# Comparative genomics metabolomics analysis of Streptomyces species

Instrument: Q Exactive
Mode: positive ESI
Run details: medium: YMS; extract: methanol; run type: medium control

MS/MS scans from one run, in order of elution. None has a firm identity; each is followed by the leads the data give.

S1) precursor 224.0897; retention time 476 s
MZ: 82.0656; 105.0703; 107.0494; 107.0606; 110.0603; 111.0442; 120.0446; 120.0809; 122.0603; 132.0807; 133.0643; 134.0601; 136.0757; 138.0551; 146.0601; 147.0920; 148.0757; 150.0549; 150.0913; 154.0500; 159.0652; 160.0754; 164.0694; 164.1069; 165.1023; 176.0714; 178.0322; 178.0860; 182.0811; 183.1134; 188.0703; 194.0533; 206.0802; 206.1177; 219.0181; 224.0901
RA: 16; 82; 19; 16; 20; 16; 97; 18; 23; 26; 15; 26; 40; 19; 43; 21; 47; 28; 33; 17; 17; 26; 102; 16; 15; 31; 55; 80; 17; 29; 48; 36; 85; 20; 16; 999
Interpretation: Precursor loses H2O to 206.0802, C2H4O2 to 164.0694. Small ions: 164.1069 C10H14NO+, 160.0754 C10H10NO+, 159.0652 C7H11O4+, 154.0500 C7H8NO3+, 147.0920 C9H11N2+, 111.0442 C6H7O2+, 110.0603 C6H8NO+, 107.0606 C6H7N2+, 82.0656 C5H8N+.

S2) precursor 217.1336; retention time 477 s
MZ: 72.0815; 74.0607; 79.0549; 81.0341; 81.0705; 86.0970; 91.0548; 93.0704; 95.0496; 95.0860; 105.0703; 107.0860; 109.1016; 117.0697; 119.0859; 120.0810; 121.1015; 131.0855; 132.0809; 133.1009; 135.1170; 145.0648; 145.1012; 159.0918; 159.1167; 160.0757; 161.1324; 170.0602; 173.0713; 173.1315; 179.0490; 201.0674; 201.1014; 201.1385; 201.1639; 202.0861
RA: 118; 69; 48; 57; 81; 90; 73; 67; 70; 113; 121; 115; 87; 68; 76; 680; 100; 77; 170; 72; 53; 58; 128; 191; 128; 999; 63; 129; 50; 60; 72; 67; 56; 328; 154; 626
ann: C4H10N+; C3H8NO+; C6H7+; C5H5O+; C6H9+; C5H12N+; C7H7+; C7H9+; C6H7O+; C7H11+; C8H9+; C8H11+; C8H13+; C9H9+; C9H11+ loss of C4H6N2O; C8H10N+ loss of C5H7NO; C9H13+ loss of C4H4N2O; C10H11+ loss of C3H6N2O; C9H10N+ loss of C4H7NO; C10H13+ loss of C3H4N2O; C10H15+ loss of C3H2N2O; C10H9O+ loss of C3H8N2; C11H13+ loss of C2H4N2O; C10H11N2+ loss of C3H6O; C12H15+ loss of CH2N2O; C10H10NO+ loss of C3H7N; C12H17+ loss of CN2O; -; C10H9N2O+ loss of C3H8; -; -; -; -; -; -; -
Interpretation: Ion C13H17N2O+, likely [M+H]+ of C13H16N2O; structure open.

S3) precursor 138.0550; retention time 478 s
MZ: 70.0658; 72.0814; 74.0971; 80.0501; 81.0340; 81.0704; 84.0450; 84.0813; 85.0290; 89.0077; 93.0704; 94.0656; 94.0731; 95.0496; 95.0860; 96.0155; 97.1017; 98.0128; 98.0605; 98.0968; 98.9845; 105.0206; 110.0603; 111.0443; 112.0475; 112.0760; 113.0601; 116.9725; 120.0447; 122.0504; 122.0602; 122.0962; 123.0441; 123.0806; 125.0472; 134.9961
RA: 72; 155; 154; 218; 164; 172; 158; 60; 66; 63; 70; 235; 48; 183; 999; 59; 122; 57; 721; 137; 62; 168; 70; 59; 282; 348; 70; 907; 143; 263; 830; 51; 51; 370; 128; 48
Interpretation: Composition C7H8NO2+; not identified further. Much of the strong signal is not assigned to this ion.

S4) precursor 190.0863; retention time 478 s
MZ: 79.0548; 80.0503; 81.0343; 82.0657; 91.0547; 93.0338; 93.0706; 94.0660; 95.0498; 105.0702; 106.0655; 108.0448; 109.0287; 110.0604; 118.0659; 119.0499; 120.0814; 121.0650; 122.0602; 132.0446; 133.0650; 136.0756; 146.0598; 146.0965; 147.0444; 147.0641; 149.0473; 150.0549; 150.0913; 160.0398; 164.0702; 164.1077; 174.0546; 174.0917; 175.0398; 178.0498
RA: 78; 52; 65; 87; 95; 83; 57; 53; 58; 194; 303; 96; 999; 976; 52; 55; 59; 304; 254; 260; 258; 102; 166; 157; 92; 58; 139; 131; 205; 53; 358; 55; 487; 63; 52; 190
ann: C6H7+; C5H6N+; C5H5O+; C5H8N+; C7H7+ loss of C4H5NO2; C6H5O+ loss of C5H7NO; C7H9+ loss of C4H3NO2; C6H8N+ loss of C5H4O2; C6H7O+ loss of C5H5NO; C8H9+ loss of C3H3NO2; C7H8N+ loss of C4H4O2; C6H6NO+ loss of C5H6O; C6H5O2+ loss of C5H7N; C6H8NO+ loss of C5H4O; C8H8N+ loss of C3H4O2; C8H7O+ loss of C3H5NO; C8H10N+ loss of C3H2O2; C8H9O+ loss of C3H3NO; C7H8NO+ loss of C4H4O; C8H6NO+ loss of C3H6O; C9H9O+ loss of C2H3NO; C8H10NO+ loss of C3H2O; C9H8NO+ loss of C2H4O; C10H12N+ loss of CO2; C9H7O2+ loss of C2H5N; -; C8H7NO2+•; C8H8NO2+ loss of C3H4; -; C9H6NO2+ loss of C2H6; C9H10NO2+ loss of C2H2; -; C10H8NO2+ loss of CH4; -; -; -
Interpretation: Ion formula probably C11H12NO2+.

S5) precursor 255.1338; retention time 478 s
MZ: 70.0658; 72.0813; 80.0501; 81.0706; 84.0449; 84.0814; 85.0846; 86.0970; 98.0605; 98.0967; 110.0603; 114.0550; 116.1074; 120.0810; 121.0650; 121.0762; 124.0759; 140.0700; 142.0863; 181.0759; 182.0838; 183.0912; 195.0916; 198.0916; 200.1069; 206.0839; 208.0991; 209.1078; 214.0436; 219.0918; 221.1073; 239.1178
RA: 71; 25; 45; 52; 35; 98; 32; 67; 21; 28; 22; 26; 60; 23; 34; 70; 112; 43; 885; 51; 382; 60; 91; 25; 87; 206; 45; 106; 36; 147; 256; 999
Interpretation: Ion formula probably C12H19N2O4+. This ion alone may not settle the call. Much of the strong signal is not assigned to this ion.

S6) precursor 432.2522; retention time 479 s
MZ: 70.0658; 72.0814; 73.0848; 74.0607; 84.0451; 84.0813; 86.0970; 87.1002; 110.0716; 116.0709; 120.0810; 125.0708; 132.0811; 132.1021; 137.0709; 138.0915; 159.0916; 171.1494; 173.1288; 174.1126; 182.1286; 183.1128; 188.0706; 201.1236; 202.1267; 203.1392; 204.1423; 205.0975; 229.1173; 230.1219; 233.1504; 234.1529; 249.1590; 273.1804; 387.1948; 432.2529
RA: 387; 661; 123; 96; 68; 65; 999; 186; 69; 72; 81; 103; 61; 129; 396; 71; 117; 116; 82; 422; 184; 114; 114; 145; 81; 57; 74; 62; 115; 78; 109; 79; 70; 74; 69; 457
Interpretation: Small ions: 174.1126 C8H16NO3+, 173.1288 C8H17N2O2+, 171.1494 C9H19N2O+, 159.0916 C10H11N2+, 138.0915 C8H12NO+, 137.0709 C7H9N2O+, 132.1021 C6H14NO2+, 132.0811 C9H10N+, 125.0708 C6H9N2O+, 120.0810 C8H10N+, 116.0709 C5H10NO2+, 110.0716 C5H8N3+, 86.0970 C5H12N+, 84.0813 C5H10N+. Often a marker: 86.0970 (leucine or isoleucine immonium); isomers are possible.

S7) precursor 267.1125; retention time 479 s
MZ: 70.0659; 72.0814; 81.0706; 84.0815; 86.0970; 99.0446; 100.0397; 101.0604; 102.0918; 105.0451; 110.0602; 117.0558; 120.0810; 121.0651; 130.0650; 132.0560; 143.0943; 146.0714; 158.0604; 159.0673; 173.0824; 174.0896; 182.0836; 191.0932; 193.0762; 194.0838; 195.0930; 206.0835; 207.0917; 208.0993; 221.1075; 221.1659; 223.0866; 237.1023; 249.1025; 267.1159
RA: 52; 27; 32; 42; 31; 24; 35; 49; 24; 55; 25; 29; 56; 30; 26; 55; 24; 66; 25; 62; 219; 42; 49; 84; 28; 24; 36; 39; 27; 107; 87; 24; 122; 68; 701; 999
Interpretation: Likely calcium adduct ion: CaC10H19N4O2+.

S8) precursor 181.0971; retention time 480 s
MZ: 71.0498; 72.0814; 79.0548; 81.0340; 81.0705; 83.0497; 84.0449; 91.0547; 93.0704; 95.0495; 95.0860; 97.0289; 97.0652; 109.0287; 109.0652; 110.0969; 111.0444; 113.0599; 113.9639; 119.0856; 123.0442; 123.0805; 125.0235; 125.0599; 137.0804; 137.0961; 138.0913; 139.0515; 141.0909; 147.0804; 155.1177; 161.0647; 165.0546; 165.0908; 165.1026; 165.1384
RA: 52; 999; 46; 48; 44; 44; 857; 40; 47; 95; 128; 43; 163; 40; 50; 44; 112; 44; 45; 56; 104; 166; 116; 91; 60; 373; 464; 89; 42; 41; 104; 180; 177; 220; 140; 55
ann: C4H7O+; C4H10N+; C6H7+; C5H5O+; C6H9+; C5H7O+ loss of C4H6N2O; C4H6NO+ loss of C5H7NO; -; C7H9+ loss of C2H4N2O2; C6H7O+ loss of C3H6N2O; C7H11+ loss of C2H2N2O2; C5H5O2+ loss of C4H8N2; C6H9O+ loss of C3H4N2O; -; C7H9O+ loss of C2H4N2O; C7H12N+ loss of C2HNO2; C6H7O2+ loss of C3H6N2; C6H9O2+ loss of C3H4N2; -; -; C7H7O2+ loss of C2H6N2; C8H11O+ loss of CH2N2O; -; C7H9O2+ loss of C2H4N2; -; -; C8H12NO+ loss of HNCO; -; C8H13O2+ loss of CN2; -; -; -; -; -; -; -
Interpretation: Ion formula probably C9H13N2O2+.

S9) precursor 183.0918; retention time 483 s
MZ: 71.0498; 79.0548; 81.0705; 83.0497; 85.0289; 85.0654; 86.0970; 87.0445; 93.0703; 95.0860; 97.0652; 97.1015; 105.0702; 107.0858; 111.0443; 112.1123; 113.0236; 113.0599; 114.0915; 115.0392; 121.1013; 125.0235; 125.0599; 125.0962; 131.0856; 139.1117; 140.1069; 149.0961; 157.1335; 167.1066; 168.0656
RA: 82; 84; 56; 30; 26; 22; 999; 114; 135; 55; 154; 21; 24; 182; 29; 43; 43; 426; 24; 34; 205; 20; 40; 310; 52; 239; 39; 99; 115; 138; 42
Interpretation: Small ions: 121.1013 C9H13+, 86.0970 C5H12N+, 81.0705 C6H9+, 79.0548 C6H7+. Often a marker: 86.0970 (leucine or isoleucine immonium); isomers are possible.

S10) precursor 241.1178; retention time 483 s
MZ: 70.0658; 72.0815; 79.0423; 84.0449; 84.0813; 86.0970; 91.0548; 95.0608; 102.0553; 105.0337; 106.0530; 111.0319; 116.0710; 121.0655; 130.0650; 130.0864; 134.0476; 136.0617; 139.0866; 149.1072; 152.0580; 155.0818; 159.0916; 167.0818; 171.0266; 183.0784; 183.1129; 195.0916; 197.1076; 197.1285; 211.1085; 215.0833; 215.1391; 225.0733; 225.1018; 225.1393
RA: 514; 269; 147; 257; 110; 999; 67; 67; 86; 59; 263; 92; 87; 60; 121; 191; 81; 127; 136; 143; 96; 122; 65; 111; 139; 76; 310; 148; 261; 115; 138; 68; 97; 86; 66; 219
ann: C4H8N+; C4H10N+; C5H5N+•; C4H6NO+; C5H10N+; C5H12N+; C7H7+; C5H7N2+; C4H8NO2+; C7H5O+; C6H6N2+•; -; C5H10NO2+; C8H9O+; C9H8N+; C6H12NO2+; -; -; C7H11N2O+; C9H13N2+ loss of C2H4O4; -; C7H11N2O2+ loss of C4H6O2; C10H11N2+ loss of CH6O4; C8H11N2O2+ loss of C3H6O2; -; -; C9H15N2O2+ loss of C2H2O2; -; -; C10H17N2O2+ loss of CO2; C10H15N2O3+ loss of CH2O; -; -; -; -; -
Interpretation: Ion C11H17N2O4+, likely [M+H]+ of C11H16N2O4; structure open. Likely class: Carboxylic acids and derivatives. A better scan would help confirm this.

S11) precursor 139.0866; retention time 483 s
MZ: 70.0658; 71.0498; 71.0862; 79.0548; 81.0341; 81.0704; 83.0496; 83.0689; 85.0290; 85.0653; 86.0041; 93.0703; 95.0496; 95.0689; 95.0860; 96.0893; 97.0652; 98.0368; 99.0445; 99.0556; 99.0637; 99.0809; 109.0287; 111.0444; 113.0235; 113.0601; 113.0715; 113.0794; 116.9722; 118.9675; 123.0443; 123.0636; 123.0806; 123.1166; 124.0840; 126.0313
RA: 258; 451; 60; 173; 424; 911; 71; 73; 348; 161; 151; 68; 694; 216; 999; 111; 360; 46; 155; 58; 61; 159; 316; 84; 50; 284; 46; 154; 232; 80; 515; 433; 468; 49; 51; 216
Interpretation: Composition C7H11N2O+; not identified further.

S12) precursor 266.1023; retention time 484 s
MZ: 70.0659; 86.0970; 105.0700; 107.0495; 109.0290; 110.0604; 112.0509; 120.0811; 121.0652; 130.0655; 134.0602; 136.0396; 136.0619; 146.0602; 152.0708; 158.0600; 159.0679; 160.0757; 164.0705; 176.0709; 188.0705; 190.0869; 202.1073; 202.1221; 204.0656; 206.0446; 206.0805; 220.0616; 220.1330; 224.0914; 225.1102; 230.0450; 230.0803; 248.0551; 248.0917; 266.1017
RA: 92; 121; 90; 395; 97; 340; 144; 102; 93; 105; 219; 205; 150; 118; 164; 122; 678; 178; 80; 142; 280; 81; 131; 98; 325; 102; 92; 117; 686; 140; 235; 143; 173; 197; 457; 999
ann: C4H8N+; C5H12N+; C8H9+; C7H7O+; C6H5O2+; C6H8NO+; -; C8H10N+; C8H9O+; C9H8N+; C8H8NO+; C7H6NO2+; -; C9H8NO+; C8H10NO2+; C10H8NO+; C10H9NO+•; C10H10NO+; C9H10NO2+; C10H10NO2+ loss of C3H6O3; C11H10NO2+ loss of C2H6O3; C11H12NO2+ loss of C2H4O3; -; -; C11H10NO3+ loss of C2H6O2; C10H8NO4+ loss of C3H8O; -; C11H10NO4+ loss of C2H6O; -; C11H14NO4+ loss of C2H2O; -; -; -; -; C13H14NO4+ loss of H2O; precursor
Interpretation: Ion formula probably C13H16NO5+. A better scan would help confirm this.

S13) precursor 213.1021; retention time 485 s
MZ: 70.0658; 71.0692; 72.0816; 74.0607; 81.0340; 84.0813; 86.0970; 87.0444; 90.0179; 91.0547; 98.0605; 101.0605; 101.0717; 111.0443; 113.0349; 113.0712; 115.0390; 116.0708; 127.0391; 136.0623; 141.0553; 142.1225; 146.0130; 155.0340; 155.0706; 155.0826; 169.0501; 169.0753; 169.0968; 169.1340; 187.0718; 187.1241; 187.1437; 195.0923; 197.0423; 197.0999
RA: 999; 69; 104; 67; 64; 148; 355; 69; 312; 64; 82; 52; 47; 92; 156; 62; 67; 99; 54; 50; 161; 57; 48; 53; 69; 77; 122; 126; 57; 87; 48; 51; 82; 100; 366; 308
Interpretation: Ion C13H13N2O+, likely [M+H]+ of C13H12N2O; structure open.

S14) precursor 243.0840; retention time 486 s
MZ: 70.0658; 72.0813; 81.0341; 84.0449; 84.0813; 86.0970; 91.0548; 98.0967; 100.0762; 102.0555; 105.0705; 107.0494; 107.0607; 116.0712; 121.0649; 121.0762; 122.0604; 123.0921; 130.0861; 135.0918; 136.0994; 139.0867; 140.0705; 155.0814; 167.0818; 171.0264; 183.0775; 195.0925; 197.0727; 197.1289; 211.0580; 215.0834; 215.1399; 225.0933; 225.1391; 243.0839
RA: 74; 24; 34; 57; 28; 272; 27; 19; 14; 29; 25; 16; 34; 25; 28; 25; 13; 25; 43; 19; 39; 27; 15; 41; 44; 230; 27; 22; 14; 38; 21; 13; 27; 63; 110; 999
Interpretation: Small ions: 167.0818 C8H11N2O2+, 140.0705 C7H10NO2+, 139.0867 C7H11N2O+, 135.0918 C8H11N2+, 123.0921 C7H11N2+, 121.0762 C7H9N2+, 107.0607 C6H7N2+, 107.0494 C7H7O+, 105.0705 C8H9+, 102.0555 C4H8NO2+, 100.0762 C5H10NO+, 91.0548 C7H7+, 84.0813 C5H10N+, 84.0449 C4H6NO+, 81.0341 C5H5O+, 72.0813 C4H10N+. Often a marker: 84.0449 (glutamate or glutamine fragment); isomers are possible.

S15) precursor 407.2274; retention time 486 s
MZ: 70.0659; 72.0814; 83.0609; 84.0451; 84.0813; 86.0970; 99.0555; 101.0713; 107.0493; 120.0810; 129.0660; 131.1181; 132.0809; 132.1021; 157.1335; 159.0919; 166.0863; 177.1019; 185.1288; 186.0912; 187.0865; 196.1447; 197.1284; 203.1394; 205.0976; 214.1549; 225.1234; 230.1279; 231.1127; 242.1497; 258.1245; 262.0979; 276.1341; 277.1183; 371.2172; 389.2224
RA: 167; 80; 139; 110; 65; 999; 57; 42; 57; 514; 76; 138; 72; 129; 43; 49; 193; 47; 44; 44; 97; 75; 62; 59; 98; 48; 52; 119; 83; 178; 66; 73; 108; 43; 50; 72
ann: C4H8N+; C4H10N+; C4H7N2+; C4H6NO+; C5H10N+; C5H12N+; C4H7N2O+; C4H9N2O+; C7H7O+; C8H10N+; C5H9N2O2+; C6H15N2O+; C9H10N+; C6H14NO2+; C8H17N2O+; C10H11N2+; C9H12NO2+; C10H13N2O+; C9H17N2O2+; C12H12NO+; C11H11N2O+; C10H18N3O+; C10H17N2O2+; C9H19N2O3+; C11H13N2O2+; C10H20N3O2+; C11H17N2O3+; -; C13H15N2O2+; C11H20N3O3+; C14H16N3O2+; -; C14H18N3O3+; C14H17N2O4+; -; -
Interpretation: Tentatively Leu-Gln-Phe, CC(C)CC(N)C(=O)NC(CCC(N)=O)C(=O)NC(Cc1ccccc1)C(=O)O or a related isomer (C20H30N4O5, [M+H]+).
Chance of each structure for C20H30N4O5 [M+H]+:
Leu-Gln-Phe, CC(C)CC(N)C(=O)NC(CCC(N)=O)C(=O)NC(Cc1ccccc1)C(=O)O (0.38)
Ile-Gln-Phe, CCC(C)C(N)C(=O)NC(CCC(N)=O)C(=O)NC(Cc1ccccc1)C(=O)O (0.04)
not listed (0.58)

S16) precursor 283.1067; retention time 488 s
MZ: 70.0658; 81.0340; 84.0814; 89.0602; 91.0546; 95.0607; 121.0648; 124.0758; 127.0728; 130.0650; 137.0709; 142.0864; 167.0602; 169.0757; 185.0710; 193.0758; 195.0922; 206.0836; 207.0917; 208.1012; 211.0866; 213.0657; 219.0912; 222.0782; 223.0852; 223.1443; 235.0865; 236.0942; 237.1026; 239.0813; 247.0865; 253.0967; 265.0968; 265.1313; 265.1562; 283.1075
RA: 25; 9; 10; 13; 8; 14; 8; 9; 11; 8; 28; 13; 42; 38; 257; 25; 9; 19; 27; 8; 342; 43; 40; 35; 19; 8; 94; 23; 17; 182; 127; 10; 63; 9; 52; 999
ann: C4H8N+; -; -; -; -; C5H7N2+; -; -; -; -; C7H9N2O+; -; C11H7N2+; C11H9N2+; C11H9N2O+ loss of C5H6O2; C13H9N2+ loss of C3H6O3; -; -; C14H11N2+ loss of C2H4O3; -; C13H11N2O+ loss of C3H4O2; C12H9N2O2+ loss of C4H6O; C15H11N2+ loss of CH2O2 + H2O; C14H10N2O+•; -; -; C15H11N2O+ loss of CH4O2; -; C15H13N2O+ loss of CH2O2; C14H11N2O2+ loss of C2H4O; C16H11N2O+ loss of 2 H2O; -; C16H13N2O2+ loss of H2O; -; -; precursor
Interpretation: Ion C16H15N2O3+, likely [M+H]+ of C16H14N2O3; structure open.
